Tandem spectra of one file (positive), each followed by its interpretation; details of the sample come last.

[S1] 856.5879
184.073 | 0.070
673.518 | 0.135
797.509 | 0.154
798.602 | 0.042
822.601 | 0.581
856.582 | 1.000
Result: Ion formula probably C48H84NNaO8P+. tR 6.8 min.

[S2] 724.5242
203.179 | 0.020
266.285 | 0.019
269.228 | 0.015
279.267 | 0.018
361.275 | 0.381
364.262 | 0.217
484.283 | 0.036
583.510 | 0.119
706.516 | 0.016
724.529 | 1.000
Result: A weak lead: PE O-36:5, C41H74NO7P, [M+H]+. Confidence 0.59. tR 6.8 min.
Assigned peaks: 203.179: C15H23+; 266.285: C18H36N+; 269.228: C20H29+; 279.267: C19H35O+; 361.275: C23H37O3+; 484.283: C25H43NO6P+; 583.510: C39H67O3+; 706.516: C41H73NO6P+; 724.529: precursor

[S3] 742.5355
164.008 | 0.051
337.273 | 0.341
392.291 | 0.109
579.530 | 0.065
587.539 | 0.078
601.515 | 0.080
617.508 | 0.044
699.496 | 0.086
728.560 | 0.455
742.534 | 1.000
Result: Ion formula probably C39H78NNaO8P+. Class: Glycerophospholipids. A better scan would help confirm this. Confidence 0.76. tR 7.4 min.
Assigned peaks: 164.008: C2H8NNaO4P+; 587.539: C37H72NaO3+; 601.515: C37H70NaO4+; 699.496: C37H73NaO8P+; 742.534: precursor

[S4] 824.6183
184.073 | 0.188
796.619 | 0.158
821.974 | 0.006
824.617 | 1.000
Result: C47H87NO8P+; most likely C47H86NO8P as [M+H]+. No structure assigned. Class: Glycerophospholipids. Confidence 0.81. tR 7.2 min.
Assigned peaks: 184.073: C5H15NO4P+; 796.619: C46H87NO7P+; 824.617: precursor

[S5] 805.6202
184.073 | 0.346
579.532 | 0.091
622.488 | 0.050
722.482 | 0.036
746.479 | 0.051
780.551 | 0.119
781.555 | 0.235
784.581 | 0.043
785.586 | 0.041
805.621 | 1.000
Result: Ion formula probably C47H86N2O6P+. tR 6.4 min.

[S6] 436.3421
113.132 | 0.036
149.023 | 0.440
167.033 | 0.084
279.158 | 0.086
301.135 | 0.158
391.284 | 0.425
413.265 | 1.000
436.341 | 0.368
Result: The ion is C26H46NO4+. A better scan would help confirm this. tR 7.6 min.

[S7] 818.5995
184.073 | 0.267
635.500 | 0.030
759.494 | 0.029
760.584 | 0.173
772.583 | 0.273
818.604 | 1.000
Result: Ion formula probably C48H85NO7P+. A better scan would help confirm this. Confidence 0.65. tR 6.7 min.
Assigned peaks: 184.073: C5H15NO4P+; 818.604: precursor

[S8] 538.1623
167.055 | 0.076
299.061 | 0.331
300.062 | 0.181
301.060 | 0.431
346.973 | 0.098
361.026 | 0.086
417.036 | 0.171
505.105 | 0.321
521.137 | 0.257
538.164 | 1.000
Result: Reads as siloxane background ion. A better scan would help confirm this. Confidence 0.93. tR 7.0 min.

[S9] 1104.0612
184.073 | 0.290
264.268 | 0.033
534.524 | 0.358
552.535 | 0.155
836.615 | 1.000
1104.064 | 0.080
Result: Ion formula probably C70H139N2O6+. Some main peaks are unassigned, so the spectrum may be mixed. tR 7.3 min.

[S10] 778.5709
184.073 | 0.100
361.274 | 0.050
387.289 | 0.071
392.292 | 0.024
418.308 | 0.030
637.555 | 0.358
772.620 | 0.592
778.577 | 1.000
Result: Ion formula probably C45H81NO7P+. tR 7.4 min.

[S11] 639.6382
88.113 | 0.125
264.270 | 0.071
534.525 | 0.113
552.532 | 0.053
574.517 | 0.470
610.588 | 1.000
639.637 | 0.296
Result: Reads as inorganic or metal-containing ion. Confidence 0.80. tR 7.2 min.

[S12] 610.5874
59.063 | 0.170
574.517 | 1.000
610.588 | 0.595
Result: Reads as inorganic or metal-containing ion. Confidence 0.80. tR 7.2 min.

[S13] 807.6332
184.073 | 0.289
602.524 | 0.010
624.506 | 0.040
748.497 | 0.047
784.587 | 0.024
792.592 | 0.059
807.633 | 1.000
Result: C47H88N2O6P+; most likely C47H87N2O6P as [M+H]+. No structure assigned. A better scan would help confirm this. Confidence 0.76. tR 6.6 min.
Assigned peaks: 184.073: C5H15NO4P+; 807.633: precursor

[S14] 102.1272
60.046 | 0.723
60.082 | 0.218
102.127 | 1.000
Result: C6H16N+; most likely C6H15N as [M+H]+. No structure assigned. tR 7.6 min.

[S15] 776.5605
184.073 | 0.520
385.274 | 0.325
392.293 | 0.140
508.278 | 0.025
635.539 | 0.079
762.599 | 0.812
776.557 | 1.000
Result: The ion is C45H79NO7P+. Confidence 0.99. tR 7.3 min.
Assigned peaks: 184.073: C5H15NO4P+; 635.539: C43H71O3+; 776.557: precursor

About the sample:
Species: Mus musculus
Time: 10 months
Material: plasma
Treatment: maternal Mediterranean diet plus BPA
Dataset: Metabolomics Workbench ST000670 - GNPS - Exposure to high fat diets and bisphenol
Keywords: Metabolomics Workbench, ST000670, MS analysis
